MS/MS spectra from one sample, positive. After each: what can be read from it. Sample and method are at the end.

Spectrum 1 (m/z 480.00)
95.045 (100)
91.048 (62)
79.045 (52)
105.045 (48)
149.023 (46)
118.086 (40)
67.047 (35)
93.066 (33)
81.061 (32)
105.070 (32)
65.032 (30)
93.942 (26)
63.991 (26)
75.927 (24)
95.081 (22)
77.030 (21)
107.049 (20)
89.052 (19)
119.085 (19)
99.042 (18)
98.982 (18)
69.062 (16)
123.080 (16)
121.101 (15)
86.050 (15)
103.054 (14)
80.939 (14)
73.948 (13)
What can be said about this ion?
No confident match or formula. tR 14.0 min.

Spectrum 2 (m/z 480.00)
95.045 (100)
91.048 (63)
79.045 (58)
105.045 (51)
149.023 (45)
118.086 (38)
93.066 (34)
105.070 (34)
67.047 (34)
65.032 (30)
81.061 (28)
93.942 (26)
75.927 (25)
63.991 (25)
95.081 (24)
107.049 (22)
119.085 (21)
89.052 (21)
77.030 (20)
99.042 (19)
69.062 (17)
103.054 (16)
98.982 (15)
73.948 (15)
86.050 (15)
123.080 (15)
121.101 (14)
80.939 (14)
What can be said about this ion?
No confident match or formula. tR 14.0 min.

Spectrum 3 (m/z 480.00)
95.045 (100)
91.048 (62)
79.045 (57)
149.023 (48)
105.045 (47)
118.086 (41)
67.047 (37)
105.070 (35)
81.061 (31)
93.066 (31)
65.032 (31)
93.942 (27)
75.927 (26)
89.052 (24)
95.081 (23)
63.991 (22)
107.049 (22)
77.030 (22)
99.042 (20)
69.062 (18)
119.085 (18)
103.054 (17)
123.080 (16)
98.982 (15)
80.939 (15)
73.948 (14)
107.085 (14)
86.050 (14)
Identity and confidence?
Unassigned. tR 14.0 min.

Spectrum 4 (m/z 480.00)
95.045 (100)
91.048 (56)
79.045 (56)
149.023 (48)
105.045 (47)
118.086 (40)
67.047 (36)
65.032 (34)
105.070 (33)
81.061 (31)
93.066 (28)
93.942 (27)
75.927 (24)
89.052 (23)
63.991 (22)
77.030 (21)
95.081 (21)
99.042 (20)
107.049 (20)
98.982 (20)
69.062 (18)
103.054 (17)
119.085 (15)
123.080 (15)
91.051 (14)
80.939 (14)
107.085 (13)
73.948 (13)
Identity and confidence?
No confident match or formula. tR 14.0 min.

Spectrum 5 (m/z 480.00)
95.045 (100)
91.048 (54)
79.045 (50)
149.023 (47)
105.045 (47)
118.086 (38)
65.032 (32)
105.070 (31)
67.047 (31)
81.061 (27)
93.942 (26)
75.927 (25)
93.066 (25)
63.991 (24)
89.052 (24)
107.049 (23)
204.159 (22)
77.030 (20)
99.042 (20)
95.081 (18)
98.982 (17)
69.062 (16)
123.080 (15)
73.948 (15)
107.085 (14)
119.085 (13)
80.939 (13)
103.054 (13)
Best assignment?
No annotation. tR 14.0 min.

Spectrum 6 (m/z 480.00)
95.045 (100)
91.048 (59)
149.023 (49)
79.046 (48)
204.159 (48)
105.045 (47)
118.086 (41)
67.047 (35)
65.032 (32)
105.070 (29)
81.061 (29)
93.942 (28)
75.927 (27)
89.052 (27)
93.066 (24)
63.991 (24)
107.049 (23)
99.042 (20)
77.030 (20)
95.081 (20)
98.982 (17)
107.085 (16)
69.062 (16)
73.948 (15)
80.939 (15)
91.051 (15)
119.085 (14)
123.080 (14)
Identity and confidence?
No confident match or formula. tR 14.0 min.

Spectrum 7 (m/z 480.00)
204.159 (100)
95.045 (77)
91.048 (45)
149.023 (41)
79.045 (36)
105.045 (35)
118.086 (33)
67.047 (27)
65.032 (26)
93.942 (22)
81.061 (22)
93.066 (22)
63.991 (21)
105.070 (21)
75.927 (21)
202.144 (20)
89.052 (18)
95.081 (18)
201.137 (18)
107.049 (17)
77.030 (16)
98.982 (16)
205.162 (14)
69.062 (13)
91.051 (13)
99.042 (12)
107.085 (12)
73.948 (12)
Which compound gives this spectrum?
Not annotated. tR 14.0 min.

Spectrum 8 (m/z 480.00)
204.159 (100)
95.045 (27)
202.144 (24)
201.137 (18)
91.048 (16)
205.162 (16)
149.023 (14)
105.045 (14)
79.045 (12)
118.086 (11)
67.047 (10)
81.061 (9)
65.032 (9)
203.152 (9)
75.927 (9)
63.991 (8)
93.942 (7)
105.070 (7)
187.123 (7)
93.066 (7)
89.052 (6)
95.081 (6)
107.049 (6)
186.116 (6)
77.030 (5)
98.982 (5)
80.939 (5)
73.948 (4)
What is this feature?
Unassigned. tR 14.0 min.

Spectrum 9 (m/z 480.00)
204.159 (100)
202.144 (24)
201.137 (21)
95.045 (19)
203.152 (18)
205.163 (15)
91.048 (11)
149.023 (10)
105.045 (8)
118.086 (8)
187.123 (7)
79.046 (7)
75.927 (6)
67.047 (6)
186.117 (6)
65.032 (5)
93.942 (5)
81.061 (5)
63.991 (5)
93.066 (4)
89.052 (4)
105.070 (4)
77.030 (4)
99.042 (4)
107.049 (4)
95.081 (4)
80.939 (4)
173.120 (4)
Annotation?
Not annotated. tR 14.1 min.

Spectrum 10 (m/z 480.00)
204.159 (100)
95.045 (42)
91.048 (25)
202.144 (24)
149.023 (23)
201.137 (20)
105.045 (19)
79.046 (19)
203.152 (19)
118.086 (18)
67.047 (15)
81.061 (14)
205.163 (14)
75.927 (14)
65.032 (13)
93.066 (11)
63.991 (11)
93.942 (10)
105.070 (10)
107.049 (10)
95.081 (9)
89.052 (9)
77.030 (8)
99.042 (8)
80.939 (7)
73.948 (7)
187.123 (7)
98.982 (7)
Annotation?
Unassigned. tR 14.1 min.

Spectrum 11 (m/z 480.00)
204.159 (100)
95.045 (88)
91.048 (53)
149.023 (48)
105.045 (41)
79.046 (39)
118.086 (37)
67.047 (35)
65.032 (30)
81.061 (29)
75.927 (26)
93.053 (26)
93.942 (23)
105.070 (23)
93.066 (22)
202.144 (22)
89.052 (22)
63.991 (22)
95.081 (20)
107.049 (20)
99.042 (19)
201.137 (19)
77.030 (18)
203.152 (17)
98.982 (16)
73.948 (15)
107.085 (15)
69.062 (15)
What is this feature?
No confident match or formula. tR 14.1 min.

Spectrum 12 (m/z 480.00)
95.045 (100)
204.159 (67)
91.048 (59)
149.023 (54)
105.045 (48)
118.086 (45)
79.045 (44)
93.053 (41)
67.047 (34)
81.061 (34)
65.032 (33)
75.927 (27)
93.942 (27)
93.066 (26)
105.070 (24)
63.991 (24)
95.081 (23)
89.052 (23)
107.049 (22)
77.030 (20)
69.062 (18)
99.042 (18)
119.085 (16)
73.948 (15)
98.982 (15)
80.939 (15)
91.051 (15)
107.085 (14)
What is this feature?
No confident match or formula. tR 14.1 min.

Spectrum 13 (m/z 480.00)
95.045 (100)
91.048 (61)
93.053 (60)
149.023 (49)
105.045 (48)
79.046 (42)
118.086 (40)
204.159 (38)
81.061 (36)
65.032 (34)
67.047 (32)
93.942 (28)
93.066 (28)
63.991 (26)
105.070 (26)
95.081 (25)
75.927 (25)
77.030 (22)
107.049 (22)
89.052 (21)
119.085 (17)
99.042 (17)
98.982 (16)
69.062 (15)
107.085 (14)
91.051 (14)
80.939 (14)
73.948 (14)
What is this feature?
Unassigned. tR 14.1 min.

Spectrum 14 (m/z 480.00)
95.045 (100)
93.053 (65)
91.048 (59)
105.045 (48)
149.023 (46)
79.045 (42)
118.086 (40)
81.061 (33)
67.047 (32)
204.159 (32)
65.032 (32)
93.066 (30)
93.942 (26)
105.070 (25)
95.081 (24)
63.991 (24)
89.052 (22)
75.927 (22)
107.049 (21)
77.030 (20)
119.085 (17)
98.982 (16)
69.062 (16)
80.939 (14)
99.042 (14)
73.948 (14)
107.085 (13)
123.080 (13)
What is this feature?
Unknown. tR 14.1 min.

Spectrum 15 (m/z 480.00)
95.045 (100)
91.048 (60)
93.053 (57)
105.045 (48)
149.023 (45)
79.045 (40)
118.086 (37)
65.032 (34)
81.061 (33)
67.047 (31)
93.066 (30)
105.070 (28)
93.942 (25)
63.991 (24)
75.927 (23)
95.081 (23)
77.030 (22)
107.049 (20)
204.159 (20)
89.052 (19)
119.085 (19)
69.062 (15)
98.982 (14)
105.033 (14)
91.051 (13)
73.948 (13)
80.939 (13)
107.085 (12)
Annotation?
No annotation. tR 14.2 min.

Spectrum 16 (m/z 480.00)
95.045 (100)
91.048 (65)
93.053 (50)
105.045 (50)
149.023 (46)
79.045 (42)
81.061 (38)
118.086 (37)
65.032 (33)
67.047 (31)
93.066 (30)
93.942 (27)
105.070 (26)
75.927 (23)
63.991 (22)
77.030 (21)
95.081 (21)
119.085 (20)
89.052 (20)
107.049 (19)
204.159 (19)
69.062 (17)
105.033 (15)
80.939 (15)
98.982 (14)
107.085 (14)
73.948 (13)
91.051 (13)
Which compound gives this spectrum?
No annotation. tR 14.2 min.

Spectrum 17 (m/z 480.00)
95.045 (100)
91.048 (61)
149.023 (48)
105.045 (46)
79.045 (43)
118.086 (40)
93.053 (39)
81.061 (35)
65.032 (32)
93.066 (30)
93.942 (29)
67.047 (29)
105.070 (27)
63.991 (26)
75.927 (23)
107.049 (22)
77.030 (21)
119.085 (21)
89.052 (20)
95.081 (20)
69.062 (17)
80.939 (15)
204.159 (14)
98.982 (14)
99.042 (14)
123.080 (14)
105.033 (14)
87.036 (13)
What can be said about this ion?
Not annotated. tR 14.2 min.

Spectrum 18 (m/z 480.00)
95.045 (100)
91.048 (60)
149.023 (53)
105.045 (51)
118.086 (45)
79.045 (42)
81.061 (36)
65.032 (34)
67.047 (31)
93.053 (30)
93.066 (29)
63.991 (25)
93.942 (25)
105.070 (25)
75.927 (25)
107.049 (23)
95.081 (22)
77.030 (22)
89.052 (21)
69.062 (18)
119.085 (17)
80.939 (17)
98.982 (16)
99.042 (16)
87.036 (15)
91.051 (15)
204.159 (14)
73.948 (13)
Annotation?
Not annotated. tR 14.2 min.

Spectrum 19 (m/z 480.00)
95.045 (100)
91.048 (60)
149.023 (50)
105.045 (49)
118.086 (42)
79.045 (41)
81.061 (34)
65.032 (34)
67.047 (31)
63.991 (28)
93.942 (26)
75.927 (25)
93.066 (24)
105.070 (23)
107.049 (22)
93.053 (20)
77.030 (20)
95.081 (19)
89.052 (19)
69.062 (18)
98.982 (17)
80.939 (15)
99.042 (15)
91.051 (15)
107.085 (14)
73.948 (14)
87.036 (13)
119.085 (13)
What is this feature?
Unknown. tR 14.2 min.

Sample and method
Run details: method: in-house method, reversed-phase LC-HRMS; run type: blank
